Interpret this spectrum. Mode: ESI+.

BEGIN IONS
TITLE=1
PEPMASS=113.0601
55.0186 8 C3H3O+ loss of C3H6O
57.0345 100 C3H5O+ loss of C3H4O
67.0551 44 C5H7+ loss of CH2O2
70.0295 28
70.0660 10
71.0499 25 C4H7O+ loss of C2H2O
71.9301 60
71.9410 28
72.9376 7
75.9252 8
85.0654 67 C5H9O+ loss of CO
89.9517 7
90.9485 7
95.0495 69 C6H7O+ loss of H2O
96.0084 20
96.0812 39
107.9615 7
113.0600 78 precursor
END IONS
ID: Composition C6H9O2+; not identified further. A better scan would help confirm this. RT 416 s.

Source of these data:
MS platform: Q Exactive
Study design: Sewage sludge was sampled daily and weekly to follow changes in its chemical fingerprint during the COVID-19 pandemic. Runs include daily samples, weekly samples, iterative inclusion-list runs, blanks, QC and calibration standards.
Method: iterative inclusion list acquisition
Material: sewage sludge
Title: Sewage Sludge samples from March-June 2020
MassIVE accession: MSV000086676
